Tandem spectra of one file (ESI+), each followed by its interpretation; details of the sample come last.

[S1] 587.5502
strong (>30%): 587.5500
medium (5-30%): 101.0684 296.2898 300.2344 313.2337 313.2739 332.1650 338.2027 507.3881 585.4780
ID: The ion is C36H72N2NaO2+. This ion alone may not settle the call. RT 10.7 min.

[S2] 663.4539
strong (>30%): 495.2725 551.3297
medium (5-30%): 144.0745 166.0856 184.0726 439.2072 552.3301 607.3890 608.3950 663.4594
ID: Ion C42H64O4P+, likely [M+H]+ of C42H63O4P; structure open. Some main peaks are unassigned, so the spectrum may be mixed. RT 9.5 min.

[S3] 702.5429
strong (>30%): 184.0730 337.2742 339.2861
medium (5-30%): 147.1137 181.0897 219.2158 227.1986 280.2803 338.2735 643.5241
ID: Ion C39H77NO7P+, likely [M+H]+ of C39H76NO7P; structure open. Confidence 0.75. RT 10.0 min.
Annotated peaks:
- 337.2742 = C21H37O3+
- 184.0730 = C5H15NO4P+

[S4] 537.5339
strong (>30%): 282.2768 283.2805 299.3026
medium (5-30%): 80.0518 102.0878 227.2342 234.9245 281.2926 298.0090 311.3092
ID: The ion is C34H69N2O2+. This scan alone may not settle the call. Some main peaks are unassigned, so the spectrum may be mixed. RT 11.1 min.

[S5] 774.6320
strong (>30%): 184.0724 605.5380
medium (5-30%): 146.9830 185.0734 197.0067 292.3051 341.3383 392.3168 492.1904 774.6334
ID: A weak lead: PC O-36:1, C44H88NO7P, [M+H]+. This scan alone may not settle the call. Confidence 0.59. RT 8.1 min.
Annotated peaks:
- 774.6334 = C44H89NO7P+ (precursor)
- 605.5380 = C38H71NO4+•
- 392.3168 = C24H42NO3+
- 184.0724 = C5H15NO4P+
- 146.9830 = C4H4O4P+

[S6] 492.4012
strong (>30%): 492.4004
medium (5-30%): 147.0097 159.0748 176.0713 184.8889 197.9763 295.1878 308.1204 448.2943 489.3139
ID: Tentative composition C28H55NNaO4+. This ion alone may not settle the call. RT 9.4 min.

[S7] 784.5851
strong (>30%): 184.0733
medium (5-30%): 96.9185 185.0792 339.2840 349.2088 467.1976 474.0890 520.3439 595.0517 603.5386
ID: Probably PC 36:3, C44H82NO8P, as [M+H]+. Confidence 0.75. RT 7.2 min.
Annotated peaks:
- 184.0733 = C5H15NO4P+

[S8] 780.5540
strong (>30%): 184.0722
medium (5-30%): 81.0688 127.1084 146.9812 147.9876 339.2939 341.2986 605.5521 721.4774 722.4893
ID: Probably PC 36:5, C44H78NO8P, as [M+H]+. Confidence 0.84. RT 8.2 min.
Annotated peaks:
- 721.4774 = C41H70O8P+
- 184.0722 = C5H15NO4P+
- 81.0688 = C6H9+

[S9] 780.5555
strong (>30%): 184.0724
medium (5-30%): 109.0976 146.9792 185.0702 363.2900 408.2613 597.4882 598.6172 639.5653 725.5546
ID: A weak lead: PC 36:4;O, C44H80NO9P, [M+H-H2O]+. Confidence 0.65. RT 8.1 min.
Annotated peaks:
- 363.2900 = C23H39O3+
- 184.0724 = C5H15NO4P+

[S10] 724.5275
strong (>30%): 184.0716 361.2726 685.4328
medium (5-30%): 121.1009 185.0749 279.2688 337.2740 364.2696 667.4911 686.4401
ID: Tentative composition C41H75NO7P+. RT 9.0 min.

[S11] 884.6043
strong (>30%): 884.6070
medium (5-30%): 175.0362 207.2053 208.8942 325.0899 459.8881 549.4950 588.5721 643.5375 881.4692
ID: The ion is C46H87NNaO13+. This ion alone may not settle the call. RT 10.4 min.

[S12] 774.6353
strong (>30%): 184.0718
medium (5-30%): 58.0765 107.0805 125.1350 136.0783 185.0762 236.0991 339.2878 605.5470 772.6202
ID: Tentative composition C44H89NO7P+. Confidence 0.65. RT 8.2 min.
Annotated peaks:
- 605.5470 = C39H73O4+
- 339.2878 = C21H39O3+
- 184.0718 = C9H12O4+•

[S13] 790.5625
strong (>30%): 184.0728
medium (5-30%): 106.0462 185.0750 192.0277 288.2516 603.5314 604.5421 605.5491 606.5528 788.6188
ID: Tentative composition C42H81NO10P+. Confidence 0.58. RT 8.6 min.
Annotated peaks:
- 605.5491 = C39H73O4+
- 604.5421 = C35H75NO4P+
- 603.5314 = C39H71O4+
- 288.2516 = C16H34NO3+
- 192.0277 = C9H6NO4+
- 184.0728 = C5H15NO4P+

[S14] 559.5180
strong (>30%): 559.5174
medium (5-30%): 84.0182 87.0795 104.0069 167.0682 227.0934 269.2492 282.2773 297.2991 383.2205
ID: Tentative composition C34H68N2NaO2+. This ion alone may not settle the call. RT 10.6 min.

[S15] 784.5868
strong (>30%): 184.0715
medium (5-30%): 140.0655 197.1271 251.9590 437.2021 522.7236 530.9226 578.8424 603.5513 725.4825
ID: Tentative composition C44H83NO8P+. RT 6.8 min.

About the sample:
Instrument: maXis
Run type: blank
Method: maXis
Title: Rapid Response non-CF1
MassIVE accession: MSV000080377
